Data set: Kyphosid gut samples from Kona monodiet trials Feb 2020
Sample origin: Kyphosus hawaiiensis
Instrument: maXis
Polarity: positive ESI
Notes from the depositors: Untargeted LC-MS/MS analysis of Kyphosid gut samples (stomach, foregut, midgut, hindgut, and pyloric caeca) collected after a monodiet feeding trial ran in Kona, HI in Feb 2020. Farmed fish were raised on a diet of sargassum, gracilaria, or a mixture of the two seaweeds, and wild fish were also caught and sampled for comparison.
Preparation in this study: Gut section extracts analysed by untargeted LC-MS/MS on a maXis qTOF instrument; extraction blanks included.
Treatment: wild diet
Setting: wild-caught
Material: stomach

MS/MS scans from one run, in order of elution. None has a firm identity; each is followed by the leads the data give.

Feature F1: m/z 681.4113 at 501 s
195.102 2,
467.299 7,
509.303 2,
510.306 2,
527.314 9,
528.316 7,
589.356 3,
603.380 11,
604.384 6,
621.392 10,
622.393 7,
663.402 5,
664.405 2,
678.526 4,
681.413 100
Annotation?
[M+Na]+ of C42H58O6, probably Fucoxanthin, CC(=O)OC1CC(C)(C)C(=C=CC(C)=CC=CC(C)=CC=CC=C(C)C=CC=C(C)C(=O)CC23OC2(C)CC(O)CC3(C)C)C(C)(O)C1. Class: Prenol lipids. Confidence 0.79.
Chance of each structure for C42H58O6 [M+Na]+: Fucoxanthin, CC(=O)OC1CC(C)(C)C(=C=CC(C)=CC=CC(C)=CC=CC=C(C)C=CC=C(C)C(=O)CC23OC2(C)CC(O)CC3(C)C)C(C)(O)C1, p=79%; CC(=O)OC1CC(C)(C)C2(C=CC(C)=CC=CC(C)=CC=CC=C(C)C=CC=C(C)C(=O)CC34OC3(C)CC(O)CC4(C)C)OC2(C)C1, p=3%; other, p=18%
Peak formulas, by exact mass: m/z 195.102 C11H15O3+; m/z 589.356 C37H49O6+; m/z 621.392 C40H54NaO4+; m/z 663.402 C42H56NaO5+; m/z 681.413 C42H58NaO6+ (precursor)

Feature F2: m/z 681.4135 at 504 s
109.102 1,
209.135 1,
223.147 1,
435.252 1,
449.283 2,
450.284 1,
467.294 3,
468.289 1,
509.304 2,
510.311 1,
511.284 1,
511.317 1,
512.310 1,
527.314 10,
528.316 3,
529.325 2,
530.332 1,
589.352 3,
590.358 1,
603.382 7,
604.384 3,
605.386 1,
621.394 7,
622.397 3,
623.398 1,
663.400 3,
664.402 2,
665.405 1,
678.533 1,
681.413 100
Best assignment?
[M+Na]+ of C42H58O6, probably Fucoxanthin, CC(=O)OC1CC(C)(C)C(=C=CC(C)=CC=CC(C)=CC=CC=C(C)C=CC=C(C)C(=O)CC23OC2(C)CC(O)CC3(C)C)C(C)(O)C1. Class: Prenol lipids. Confidence 0.80.
Chance of each structure for C42H58O6 [M+Na]+: Fucoxanthin, CC(=O)OC1CC(C)(C)C(=C=CC(C)=CC=CC(C)=CC=CC=C(C)C=CC=C(C)C(=O)CC23OC2(C)CC(O)CC3(C)C)C(C)(O)C1, p=80%; CC(=O)OC1CC(C)(C)C2(C=CC(C)=CC=CC(C)=CC=CC=C(C)C=CC=C(C)C(=O)CC34OC3(C)CC(O)CC4(C)C)OC2(C)C1, p=3%; other, p=17%
Peak formulas, by exact mass: m/z 223.147 C17H19+; m/z 511.317 C33H44NaO3+; m/z 663.400 C42H56NaO5+; m/z 681.413 C42H58NaO6+ (precursor)

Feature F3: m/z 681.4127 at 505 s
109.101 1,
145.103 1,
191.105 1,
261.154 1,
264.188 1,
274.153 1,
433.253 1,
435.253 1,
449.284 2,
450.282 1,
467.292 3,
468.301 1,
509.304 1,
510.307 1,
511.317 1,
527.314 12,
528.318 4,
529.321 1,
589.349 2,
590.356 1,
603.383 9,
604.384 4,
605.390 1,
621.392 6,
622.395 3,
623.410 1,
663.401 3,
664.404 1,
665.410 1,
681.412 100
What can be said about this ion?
[M+Na]+ of C42H58O6, probably Fucoxanthin, CC(=O)OC1CC(C)(C)C(=C=CC(C)=CC=CC(C)=CC=CC=C(C)C=CC=C(C)C(=O)CC23OC2(C)CC(O)CC3(C)C)C(C)(O)C1. Class: Prenol lipids. Confidence 0.80.
Chance of each structure for C42H58O6 [M+Na]+: Fucoxanthin, CC(=O)OC1CC(C)(C)C(=C=CC(C)=CC=CC(C)=CC=CC=C(C)C=CC=C(C)C(=O)CC23OC2(C)CC(O)CC3(C)C)C(C)(O)C1, p=80%; CC(=O)OC1CC(C)(C)C2(C=CC(C)=CC=CC(C)=CC=CC=C(C)C=CC=C(C)C(=O)CC34OC3(C)CC(O)CC4(C)C)OC2(C)C1, p=3%; other, p=17%
Peak formulas, by exact mass: m/z 109.101 C8H13+; m/z 191.105 C12H15O2+; m/z 433.253 C30H34NaO+; m/z 511.317 C33H44NaO3+; m/z 621.392 C40H54NaO4+; m/z 663.401 C42H56NaO5+; m/z 681.412 C42H58NaO6+ (precursor)

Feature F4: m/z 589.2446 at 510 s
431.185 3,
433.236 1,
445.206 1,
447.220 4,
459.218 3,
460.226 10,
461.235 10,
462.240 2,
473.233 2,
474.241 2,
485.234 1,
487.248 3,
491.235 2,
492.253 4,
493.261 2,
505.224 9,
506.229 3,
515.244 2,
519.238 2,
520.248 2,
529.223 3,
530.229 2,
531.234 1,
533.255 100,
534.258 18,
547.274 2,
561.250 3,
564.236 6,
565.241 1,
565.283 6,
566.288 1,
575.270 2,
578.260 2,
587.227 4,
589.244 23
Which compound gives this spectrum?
Likely formula C35H32N4O5 ([M+H]+, ion C35H33N4O5+). This scan alone may not settle the call. Confidence 0.70.
Chance of each structure for C35H32N4O5 [M+H]+: C=Cc1c(C)c2cc3nc(c4c5[nH]c(cc6nc(cc1[nH]2)C(C)=C6CC)c(C)c5C(=O)C4C(=O)OC)C(C=CC(=O)O)=C3C, p=24%; other, p=76%
Peak formulas, by exact mass: m/z 447.220 C29H27N4O+; m/z 461.235 C30H29N4O+; m/z 505.224 C31H29N4O3+; m/z 533.255 C33H33N4O3+; m/z 589.244 C35H33N4O5+ (precursor)

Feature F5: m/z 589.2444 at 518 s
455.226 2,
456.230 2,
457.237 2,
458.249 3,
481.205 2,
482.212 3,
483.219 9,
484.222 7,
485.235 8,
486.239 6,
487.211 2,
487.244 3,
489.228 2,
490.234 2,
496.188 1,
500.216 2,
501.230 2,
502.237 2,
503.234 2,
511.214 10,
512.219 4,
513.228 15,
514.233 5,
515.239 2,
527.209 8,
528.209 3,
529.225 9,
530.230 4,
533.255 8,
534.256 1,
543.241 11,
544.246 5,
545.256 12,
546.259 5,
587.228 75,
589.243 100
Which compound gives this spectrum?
Best ion formula, uncertain: C35H33N4O5+. Confidence 0.58.
Chance of each structure for C35H32N4O5 [M+H]+: C=Cc1c(C)c2cc3nc(c4c5[nH]c(cc6nc(cc1[nH]2)C(C)=C6CC)c(C)c5C(=O)C4C(=O)OC)C(C=CC(=O)O)=C3C, p=47%; other, p=53%
Peak formulas, by exact mass: m/z 484.222 C29H30N3O4+; m/z 485.235 C32H29N4O+; m/z 511.214 C33H27N4O2+; m/z 513.228 C33H29N4O2+; m/z 527.209 C33H27N4O3+; m/z 529.225 C33H29N4O3+; m/z 533.255 C33H33N4O3+; m/z 543.241 C34H31N4O3+; m/z 545.256 C34H33N4O3+; m/z 589.243 C35H33N4O5+ (precursor)

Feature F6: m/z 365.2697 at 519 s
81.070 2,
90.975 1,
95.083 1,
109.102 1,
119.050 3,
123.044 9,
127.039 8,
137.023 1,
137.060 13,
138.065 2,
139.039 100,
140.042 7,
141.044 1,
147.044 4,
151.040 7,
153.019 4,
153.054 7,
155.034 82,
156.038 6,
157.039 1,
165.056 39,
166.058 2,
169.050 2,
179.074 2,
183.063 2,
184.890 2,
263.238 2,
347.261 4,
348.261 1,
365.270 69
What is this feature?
[M+H]+ of C22H36O4; a weak lead is 1-(2,4,6-trihydroxyphenyl)hexadecan-1-one, CCCCCCCCCCCCCCCC(=O)c1c(O)cc(O)cc1O or something close to it. Class: Organooxygen compounds. Confidence 0.53.
Chance of each structure for C22H36O4 [M+H]+: 1-(2,4,6-trihydroxyphenyl)hexadecan-1-one, CCCCCCCCCCCCCCCC(=O)c1c(O)cc(O)cc1O, p=33%; 1-(2,3,4-trihydroxyphenyl)hexadecan-1-one, CCCCCCCCCCCCCCCC(=O)c1ccc(O)c(O)c1O, p=19%; other, p=48%
Peak formulas, by exact mass: m/z 123.044 C7H7O2+; m/z 127.039 C6H7O3+; m/z 137.060 C8H9O2+; m/z 139.039 C7H7O3+; m/z 153.019 C7H5O4+; m/z 153.054 C8H9O3+; m/z 155.034 C7H7O4+; m/z 365.270 C22H37O4+ (precursor)

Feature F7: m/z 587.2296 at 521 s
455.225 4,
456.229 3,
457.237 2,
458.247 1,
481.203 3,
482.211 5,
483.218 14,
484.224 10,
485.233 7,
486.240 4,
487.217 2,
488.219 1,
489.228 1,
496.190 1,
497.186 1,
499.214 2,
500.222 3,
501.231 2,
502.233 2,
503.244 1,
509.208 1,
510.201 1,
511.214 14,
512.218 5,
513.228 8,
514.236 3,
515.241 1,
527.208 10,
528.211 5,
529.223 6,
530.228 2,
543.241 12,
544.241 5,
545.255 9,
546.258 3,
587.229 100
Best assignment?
Neutral losses: C2H4O2 to 527.208, C2H2O3 to 513.228. Ranked ion formulas (unconfirmed): C34H35O9+ (score 0.19, explains 82%).

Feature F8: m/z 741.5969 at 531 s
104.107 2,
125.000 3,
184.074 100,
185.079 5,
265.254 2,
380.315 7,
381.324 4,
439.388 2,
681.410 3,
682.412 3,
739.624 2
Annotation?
Best ion formula, uncertain: C42H82N2O6P+. Another ion of the same compound would help confirm this. Confidence 0.54.
Peak formulas, by exact mass: m/z 184.074 C5H15NO4P+; m/z 380.315 C23H42NO3+; m/z 381.324 C19H46N2O3P+

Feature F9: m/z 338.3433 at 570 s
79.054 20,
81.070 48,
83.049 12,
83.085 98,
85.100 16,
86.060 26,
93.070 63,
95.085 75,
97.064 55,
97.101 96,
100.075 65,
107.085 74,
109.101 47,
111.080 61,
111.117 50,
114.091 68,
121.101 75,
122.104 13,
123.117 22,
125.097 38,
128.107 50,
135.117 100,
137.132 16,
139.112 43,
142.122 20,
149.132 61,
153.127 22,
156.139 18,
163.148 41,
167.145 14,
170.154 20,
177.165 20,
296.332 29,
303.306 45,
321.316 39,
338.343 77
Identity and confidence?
Likely formula C22H43NO ([M+H]+, ion C22H44NO+). Class: Fatty Acyls. Confidence 0.97.
Peak formulas, by exact mass: m/z 79.054 C6H7+; m/z 81.070 C6H9+; m/z 83.049 C5H7O+; m/z 83.085 C6H11+; m/z 85.100 C6H13+; m/z 86.060 C4H8NO+; m/z 93.070 C7H9+; m/z 95.085 C7H11+; m/z 97.064 C6H9O+; m/z 97.101 C7H13+; m/z 100.075 C5H10NO+; m/z 107.085 C8H11+; m/z 109.101 C8H13+; m/z 111.080 C7H11O+; m/z 111.117 C8H15+; m/z 114.091 C6H12NO+; m/z 121.101 C9H13+; m/z 123.117 C9H15+; m/z 125.097 C8H13O+; m/z 128.107 C7H14NO+; m/z 135.117 C10H15+; m/z 137.132 C10H17+; m/z 139.112 C9H15O+; m/z 142.122 C8H16NO+; m/z 149.132 C11H17+; m/z 153.127 C10H17O+; m/z 156.139 C9H18NO+; m/z 163.148 C12H19+; m/z 170.154 C10H20NO+; m/z 296.332 C20H42N+; m/z 303.306 C22H39+; m/z 321.316 C22H41O+; m/z 338.343 C22H44NO+ (precursor)

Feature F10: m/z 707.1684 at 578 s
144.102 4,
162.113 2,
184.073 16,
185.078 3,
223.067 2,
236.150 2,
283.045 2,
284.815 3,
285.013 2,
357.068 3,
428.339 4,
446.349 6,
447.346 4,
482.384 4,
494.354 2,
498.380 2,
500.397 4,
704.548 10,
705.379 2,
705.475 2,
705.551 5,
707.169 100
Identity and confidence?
Likely siloxane background ion. This scan alone may not settle the call. Confidence 0.83.

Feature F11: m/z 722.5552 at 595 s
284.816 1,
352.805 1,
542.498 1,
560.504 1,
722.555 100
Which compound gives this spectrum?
A weak lead: HexCer 34:1;O2, C40H77NO8, [M+Na]+.

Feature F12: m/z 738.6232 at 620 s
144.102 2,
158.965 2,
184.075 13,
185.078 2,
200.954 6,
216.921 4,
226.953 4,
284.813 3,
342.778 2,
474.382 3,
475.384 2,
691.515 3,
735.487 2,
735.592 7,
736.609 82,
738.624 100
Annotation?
Ranked ion formulas (unconfirmed): C44H84NO7+ (score 0.11, explains 48%).

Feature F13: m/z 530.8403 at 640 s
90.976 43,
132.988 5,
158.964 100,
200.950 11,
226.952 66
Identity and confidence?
Likely salt cluster ion: C5H9O12Cl2Na7K+. Confidence 0.85.

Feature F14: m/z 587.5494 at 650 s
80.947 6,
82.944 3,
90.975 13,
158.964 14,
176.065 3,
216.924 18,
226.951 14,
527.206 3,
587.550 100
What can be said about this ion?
Likely inorganic or metal-containing ion. Confidence 0.80.

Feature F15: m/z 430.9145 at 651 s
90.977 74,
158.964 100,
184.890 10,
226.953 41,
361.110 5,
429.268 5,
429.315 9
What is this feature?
Likely salt cluster ion: C6H6O12Na7+. Confidence 0.84.

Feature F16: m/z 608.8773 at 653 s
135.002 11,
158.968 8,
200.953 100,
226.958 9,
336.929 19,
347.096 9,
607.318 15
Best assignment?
Likely inorganic or metal-containing ion. Confidence 0.80.
